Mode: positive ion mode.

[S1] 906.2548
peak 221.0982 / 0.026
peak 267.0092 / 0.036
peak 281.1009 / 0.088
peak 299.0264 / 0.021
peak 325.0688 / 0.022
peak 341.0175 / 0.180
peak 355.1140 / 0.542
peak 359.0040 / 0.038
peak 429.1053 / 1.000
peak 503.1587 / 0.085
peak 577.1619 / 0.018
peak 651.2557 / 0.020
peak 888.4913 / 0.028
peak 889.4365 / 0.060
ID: Likely siloxane background ion. This scan alone may not settle the call. (p = 0.93). tR 1457 s.

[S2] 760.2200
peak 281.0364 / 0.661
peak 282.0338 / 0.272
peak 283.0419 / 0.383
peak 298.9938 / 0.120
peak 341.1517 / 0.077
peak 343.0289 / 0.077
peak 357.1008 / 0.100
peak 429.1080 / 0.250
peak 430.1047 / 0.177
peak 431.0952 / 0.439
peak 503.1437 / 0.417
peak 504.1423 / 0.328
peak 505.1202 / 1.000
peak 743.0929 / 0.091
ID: Likely siloxane background ion. This scan alone may not settle the call. (p = 0.93). tR 1373 s.

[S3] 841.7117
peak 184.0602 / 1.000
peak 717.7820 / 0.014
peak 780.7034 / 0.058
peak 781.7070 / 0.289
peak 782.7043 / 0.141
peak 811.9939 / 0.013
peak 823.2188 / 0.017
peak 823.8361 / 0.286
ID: Tentative composition C49H98N2O6P+. This scan alone may not settle the call. tR 1464 s.

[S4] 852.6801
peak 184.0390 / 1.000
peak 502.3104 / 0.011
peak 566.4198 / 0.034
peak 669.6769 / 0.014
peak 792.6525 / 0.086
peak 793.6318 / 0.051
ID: Probably PC O-42:4, C50H94NO7P, as [M+H]+. This scan alone may not settle the call. (p = 0.83). tR 1439 s.

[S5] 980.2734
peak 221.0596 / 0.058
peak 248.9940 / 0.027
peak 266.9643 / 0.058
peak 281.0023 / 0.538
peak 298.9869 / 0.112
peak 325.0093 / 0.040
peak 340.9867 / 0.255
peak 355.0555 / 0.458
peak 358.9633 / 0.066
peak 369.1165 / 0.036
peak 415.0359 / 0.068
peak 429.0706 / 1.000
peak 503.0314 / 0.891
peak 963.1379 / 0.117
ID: Ion C45H51NNaO22+, likely [M+Na]+ of C45H51NO22; structure open. This scan alone may not settle the call. (p = 0.85). tR 1488 s.

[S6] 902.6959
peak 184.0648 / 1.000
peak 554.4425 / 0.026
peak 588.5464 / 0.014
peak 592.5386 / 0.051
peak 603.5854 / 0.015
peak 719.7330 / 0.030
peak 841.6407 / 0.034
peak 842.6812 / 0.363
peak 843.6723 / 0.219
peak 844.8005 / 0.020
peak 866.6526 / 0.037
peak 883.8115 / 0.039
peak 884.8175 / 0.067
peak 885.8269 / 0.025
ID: Tentative composition C54H97NO7P+. This scan alone may not settle the call. (p = 0.79). tR 1421 s.

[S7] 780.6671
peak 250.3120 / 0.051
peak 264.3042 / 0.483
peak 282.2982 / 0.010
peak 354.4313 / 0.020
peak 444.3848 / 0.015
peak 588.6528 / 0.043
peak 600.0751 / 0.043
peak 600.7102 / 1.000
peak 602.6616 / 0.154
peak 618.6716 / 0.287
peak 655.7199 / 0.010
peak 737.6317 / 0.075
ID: The ion is C47H90NO7+. This scan alone may not settle the call. Some main peaks are unassigned, so the spectrum may be mixed. tR 1441 s.

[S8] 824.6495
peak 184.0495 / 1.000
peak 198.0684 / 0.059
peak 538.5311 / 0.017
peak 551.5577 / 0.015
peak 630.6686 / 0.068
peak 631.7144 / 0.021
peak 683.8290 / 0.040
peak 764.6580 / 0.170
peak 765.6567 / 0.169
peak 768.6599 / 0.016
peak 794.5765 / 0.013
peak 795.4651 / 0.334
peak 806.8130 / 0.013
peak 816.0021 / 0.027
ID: Tentative composition C48H91NO7P+. Likely class: Glycerophospholipids. This scan alone may not settle the call. (p = 0.90). tR 1389 s.

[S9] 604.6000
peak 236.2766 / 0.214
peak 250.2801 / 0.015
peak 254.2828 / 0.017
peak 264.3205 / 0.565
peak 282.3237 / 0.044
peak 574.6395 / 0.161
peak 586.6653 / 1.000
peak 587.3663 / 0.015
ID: Tentative composition C40H78NO2+. This scan alone may not settle the call. Some main peaks are unassigned, so the spectrum may be mixed. tR 1473 s.

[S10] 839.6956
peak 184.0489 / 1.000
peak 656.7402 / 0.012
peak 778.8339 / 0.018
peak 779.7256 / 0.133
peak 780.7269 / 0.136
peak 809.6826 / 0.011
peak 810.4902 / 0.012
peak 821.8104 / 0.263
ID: Ion C49H96N2O6P+, likely [M+H]+ of C49H95N2O6P; structure open. Likely class: Sphingolipids. This scan alone may not settle the call. (p = 0.86). tR 1401 s.

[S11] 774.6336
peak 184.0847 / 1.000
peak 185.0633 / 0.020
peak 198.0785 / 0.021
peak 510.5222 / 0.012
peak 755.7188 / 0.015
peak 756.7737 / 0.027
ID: Tentative composition C44H89NO7P+. (p = 0.59). tR 1379 s.

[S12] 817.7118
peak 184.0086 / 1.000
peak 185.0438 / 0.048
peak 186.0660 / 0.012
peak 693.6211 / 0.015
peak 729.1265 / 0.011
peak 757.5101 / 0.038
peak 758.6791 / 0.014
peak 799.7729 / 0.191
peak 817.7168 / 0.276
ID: Tentative composition C47H98N2O6P+. This scan alone may not settle the call. tR 1483 s.

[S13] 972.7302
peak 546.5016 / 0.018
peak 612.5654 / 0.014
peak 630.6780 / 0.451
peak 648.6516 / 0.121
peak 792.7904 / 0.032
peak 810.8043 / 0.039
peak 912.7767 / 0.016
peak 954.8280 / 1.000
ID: The ion is C54H102NO13+. This scan alone may not settle the call. Some main peaks are unassigned, so the spectrum may be mixed. tR 1381 s.

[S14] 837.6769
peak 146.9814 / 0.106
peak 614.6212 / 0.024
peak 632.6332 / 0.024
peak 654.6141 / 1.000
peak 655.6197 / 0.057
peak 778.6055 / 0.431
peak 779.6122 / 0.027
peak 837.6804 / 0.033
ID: Precursor loses C3H9N to 778.6055. Peaks explained: 778.6055 C44H86NNaO6P+, 146.9814 C2H5NaO4P+. Probably SM 42:1;O2, C47H95N2O6P, as [M+Na]+. (p = 0.83). tR 1462 s.

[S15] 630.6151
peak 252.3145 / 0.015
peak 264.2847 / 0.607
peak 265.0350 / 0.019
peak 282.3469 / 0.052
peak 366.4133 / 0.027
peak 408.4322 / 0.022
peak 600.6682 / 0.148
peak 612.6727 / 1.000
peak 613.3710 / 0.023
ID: The ion is C42H80NO2+. This scan alone may not settle the call. Some main peaks are unassigned, so the spectrum may be mixed. tR 1469 s.

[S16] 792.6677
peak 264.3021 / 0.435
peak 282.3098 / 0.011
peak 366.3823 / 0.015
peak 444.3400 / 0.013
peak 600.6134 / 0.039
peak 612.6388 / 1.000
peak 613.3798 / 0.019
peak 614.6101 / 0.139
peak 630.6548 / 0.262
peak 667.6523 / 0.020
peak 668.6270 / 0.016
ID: The ion is C48H90NO7+. This scan alone may not settle the call. tR 1409 s.

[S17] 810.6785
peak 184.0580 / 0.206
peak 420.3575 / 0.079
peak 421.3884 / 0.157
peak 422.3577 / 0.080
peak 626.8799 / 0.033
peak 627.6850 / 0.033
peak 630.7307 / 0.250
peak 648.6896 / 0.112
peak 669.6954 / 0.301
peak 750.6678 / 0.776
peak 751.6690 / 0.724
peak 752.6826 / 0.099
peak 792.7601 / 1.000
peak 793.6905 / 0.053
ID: Tentative composition C48H92NO8+. This scan alone may not settle the call. (p = 0.80). tR 1424 s.

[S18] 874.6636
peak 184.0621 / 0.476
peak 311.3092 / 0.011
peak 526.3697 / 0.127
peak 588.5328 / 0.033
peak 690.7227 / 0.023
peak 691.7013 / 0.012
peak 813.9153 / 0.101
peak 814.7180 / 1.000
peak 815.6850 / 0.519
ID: Tentative composition C52H93NO7P+. This scan alone may not settle the call. Some main peaks are unassigned, so the spectrum may be mixed. tR 1377 s.

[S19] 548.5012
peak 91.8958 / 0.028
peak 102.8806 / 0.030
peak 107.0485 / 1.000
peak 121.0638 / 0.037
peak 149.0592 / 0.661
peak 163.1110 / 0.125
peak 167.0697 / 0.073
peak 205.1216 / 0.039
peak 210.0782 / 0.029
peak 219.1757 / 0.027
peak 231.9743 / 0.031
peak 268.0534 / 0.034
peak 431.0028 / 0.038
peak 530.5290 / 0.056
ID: Peaks explained: 163.1110 C11H15O+, 149.0592 C9H9O2+, 107.0485 C7H7O+. Likely Irganox 1076, CCCCCCCCCCCCCCCCCCOC(=O)CCc1cc(C(C)(C)C)c(O)c(C(C)(C)C)c1 or a close isomer (C35H62O3, [M+NH4]+). Likely class: Fatty Acyls. (p = 0.80). tR 1407 s.
Ranked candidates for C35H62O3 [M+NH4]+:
  Irganox 1076, CCCCCCCCCCCCCCCCCCOC(=O)CCc1cc(C(C)(C)C)c(O)c(C(C)(C)C)c1 (0.80)
  other (0.20)

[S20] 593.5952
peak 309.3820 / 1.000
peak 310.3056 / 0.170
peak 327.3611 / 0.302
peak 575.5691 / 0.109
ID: Tentative composition C38H77N2O2+. Some main peaks are unassigned, so the spectrum may be mixed. tR 1439 s.

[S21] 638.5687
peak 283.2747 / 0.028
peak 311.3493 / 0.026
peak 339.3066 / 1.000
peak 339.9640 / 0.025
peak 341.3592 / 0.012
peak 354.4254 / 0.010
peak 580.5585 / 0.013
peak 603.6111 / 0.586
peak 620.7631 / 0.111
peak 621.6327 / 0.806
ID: Tentative composition C39H76NO5+. This scan alone may not settle the call. Some main peaks are unassigned, so the spectrum may be mixed. tR 1405 s.

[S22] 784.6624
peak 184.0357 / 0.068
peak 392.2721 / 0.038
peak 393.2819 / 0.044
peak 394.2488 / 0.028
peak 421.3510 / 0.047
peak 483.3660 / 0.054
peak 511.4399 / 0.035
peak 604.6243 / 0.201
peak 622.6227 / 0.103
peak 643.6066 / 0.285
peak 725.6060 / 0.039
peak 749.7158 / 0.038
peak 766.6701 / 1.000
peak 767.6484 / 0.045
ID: Fragments: 483.3660 C28H51O6+, 421.3510 C23H49O6+, 393.2819 C20H41O7+. Tentative composition C46H90NO8+. Some main peaks are unassigned, so the spectrum may be mixed. tR 1419 s.

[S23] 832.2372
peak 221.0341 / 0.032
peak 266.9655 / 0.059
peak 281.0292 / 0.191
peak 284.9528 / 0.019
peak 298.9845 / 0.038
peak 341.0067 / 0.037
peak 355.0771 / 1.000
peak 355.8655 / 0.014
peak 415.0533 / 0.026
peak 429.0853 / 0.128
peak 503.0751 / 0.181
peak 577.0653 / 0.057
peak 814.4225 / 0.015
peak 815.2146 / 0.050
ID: Likely siloxane background ion. This scan alone may not settle the call. (p = 0.93). tR 1418 s.

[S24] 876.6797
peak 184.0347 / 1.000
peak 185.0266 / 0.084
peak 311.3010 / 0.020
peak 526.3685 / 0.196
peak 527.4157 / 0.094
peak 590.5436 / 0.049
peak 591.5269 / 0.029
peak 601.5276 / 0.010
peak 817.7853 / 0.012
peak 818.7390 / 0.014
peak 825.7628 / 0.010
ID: Tentative composition C52H95NO7P+. This scan alone may not settle the call. Some main peaks are unassigned, so the spectrum may be mixed. tR 1428 s.

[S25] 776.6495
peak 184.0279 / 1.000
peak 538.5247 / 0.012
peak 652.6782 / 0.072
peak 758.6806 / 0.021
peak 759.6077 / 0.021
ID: Tentative composition C44H91NO7P+. (p = 0.53). tR 1434 s.

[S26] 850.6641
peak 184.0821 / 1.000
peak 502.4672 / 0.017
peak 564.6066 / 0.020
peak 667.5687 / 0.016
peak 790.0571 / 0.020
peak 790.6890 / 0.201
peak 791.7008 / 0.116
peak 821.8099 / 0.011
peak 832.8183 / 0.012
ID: Tentative composition C50H93NO7P+. This scan alone may not settle the call. tR 1387 s.

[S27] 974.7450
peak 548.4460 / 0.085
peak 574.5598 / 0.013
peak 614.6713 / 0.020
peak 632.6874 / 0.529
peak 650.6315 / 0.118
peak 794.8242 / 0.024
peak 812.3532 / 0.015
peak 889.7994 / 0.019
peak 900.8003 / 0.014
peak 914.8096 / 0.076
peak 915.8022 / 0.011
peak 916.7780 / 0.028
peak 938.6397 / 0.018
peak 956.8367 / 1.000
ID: Tentative composition C54H104NO13+. This scan alone may not settle the call. Some main peaks are unassigned, so the spectrum may be mixed. tR 1441 s.

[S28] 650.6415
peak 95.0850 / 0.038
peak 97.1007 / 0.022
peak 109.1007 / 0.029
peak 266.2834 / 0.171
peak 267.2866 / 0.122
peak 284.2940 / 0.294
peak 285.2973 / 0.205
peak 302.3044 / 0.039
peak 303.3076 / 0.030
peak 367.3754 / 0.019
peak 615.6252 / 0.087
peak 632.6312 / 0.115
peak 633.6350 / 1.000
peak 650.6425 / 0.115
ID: Precursor loses H2O to 632.6312. Peaks explained: 632.6312 C42H82NO2+, 284.2940 C18H38NO+, 266.2834 C18H36N+. The ion is C42H84NO3+. Some main peaks are unassigned, so the spectrum may be mixed. tR 1486 s.

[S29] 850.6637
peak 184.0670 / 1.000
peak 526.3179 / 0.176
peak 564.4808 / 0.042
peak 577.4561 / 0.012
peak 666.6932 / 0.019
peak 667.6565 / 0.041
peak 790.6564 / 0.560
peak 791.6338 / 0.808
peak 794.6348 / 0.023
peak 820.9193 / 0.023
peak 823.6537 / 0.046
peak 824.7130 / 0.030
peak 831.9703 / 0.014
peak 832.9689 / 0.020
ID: Assigned ions: 823.6537 C49H92O7P+, 667.6565 C43H87O4+. Tentative composition C50H93NO7P+. tR 1431 s.

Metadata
Sample origin: Homo sapiens
Instrument: LTQ Velos ETD
Study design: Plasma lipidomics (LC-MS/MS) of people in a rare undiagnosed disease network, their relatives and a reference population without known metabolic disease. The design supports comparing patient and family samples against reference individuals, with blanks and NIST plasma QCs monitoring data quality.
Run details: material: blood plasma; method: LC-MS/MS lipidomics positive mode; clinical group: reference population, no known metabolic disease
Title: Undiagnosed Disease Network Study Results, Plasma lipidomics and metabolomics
